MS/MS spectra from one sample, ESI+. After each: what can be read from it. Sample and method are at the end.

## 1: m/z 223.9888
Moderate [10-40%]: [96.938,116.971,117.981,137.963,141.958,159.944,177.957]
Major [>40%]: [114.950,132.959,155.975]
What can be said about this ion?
Reads as inorganic or metal-containing ion. It comes off at 12.1 min.

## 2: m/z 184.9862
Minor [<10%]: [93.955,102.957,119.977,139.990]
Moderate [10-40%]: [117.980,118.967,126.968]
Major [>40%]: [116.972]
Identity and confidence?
Reads as inorganic or metal-containing ion. It comes off at 11.8 min.

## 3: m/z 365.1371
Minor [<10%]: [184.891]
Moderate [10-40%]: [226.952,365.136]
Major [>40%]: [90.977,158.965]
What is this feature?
Ion formula probably C20H22NaO5+. A better scan would help confirm this. Some main peaks are unassigned, so the spectrum may be mixed. It comes off at 12.2 min.

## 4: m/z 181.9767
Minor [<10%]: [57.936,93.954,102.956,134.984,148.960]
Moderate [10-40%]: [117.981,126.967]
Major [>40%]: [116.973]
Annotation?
Reads as inorganic or metal-containing ion. It comes off at 11.1 min.

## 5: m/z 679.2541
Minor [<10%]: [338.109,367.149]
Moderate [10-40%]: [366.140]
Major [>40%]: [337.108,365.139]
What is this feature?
Tentative formulas, best first: C40H39O10+, score 0.11. It comes off at 10.5 min.

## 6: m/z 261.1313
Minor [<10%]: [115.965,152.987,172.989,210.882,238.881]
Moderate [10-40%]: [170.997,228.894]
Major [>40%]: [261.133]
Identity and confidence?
Reads as inorganic or metal-containing ion. A better scan would help confirm this. It comes off at 12.0 min.

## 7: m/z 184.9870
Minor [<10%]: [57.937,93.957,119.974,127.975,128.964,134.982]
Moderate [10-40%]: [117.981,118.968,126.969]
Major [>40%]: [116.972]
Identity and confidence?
Reads as inorganic or metal-containing ion. It comes off at 11.1 min.

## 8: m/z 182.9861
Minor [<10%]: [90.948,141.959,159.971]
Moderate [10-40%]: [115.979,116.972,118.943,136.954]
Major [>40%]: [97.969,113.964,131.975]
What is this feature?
Reads as inorganic or metal-containing ion. It comes off at 12.4 min.

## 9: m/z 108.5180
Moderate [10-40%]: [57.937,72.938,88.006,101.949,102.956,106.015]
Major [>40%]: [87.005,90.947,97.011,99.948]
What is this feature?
Reads as inorganic or metal-containing ion. A better scan would help confirm this. It comes off at 12.2 min.

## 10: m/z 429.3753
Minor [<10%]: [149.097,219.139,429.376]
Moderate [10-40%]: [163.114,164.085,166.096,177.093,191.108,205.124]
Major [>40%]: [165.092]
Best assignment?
Likely formula C29H48O2 ([M+H]+, ion C29H49O2+). It comes off at 10.6 min.
Possible structures for C29H48O2 [M+H]+ (probability): C=C(C)CCCC(C)CCCC(C)CCCC1(C)CCc2c(C)c(O)c(C)c(C)c2O1: 0.30 | C=C(C)C(CCC(C)CCCC(C)C)CCC1(C)CCc2c(C)c(O)c(C)c(C)c2O1: 0.03 | none of these: 0.67

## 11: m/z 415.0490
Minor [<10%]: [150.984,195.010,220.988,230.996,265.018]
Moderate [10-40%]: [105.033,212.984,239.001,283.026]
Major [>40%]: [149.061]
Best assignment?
Tentative formulas, best first: C20H15O8S+, score 0.29. It comes off at 12.5 min.

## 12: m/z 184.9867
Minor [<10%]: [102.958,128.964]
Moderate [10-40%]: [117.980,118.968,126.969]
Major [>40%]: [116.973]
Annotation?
Reads as inorganic or metal-containing ion. It comes off at 10.6 min.

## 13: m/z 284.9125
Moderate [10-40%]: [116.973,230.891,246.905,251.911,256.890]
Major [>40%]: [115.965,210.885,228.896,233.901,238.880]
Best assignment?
Reads as inorganic or metal-containing ion. It comes off at 10.9 min.

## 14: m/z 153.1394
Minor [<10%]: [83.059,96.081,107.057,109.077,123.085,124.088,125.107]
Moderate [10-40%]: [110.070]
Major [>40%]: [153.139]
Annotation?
Mass differences fit C2H4 to 125.107. Ion formula probably C9H17N2+. It comes off at 12.1 min.

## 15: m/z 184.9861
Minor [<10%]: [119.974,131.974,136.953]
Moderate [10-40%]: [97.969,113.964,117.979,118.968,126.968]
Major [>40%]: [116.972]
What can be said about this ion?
Reads as inorganic or metal-containing ion. It comes off at 12.2 min.

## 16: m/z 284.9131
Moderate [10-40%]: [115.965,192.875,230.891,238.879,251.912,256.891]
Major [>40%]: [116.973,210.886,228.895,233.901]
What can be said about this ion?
Reads as inorganic or metal-containing ion. It comes off at 10.3 min.

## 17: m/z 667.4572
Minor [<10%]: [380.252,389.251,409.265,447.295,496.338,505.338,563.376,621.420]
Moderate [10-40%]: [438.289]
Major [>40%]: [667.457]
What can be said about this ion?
Mass differences fit C2H6O to 621.420. It comes off at 11.2 min.

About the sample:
Sample origin: Homo sapiens
Mass spectrometer: maXis
Preparation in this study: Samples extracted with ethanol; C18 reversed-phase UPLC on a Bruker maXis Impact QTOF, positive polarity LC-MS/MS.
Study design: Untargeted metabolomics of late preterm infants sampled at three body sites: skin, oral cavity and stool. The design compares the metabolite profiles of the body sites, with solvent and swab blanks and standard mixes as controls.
Clinical group: healthy late preterm infant
Method: C18 RP-UPLC maXis Impact positive mode
Material: feces
Tags: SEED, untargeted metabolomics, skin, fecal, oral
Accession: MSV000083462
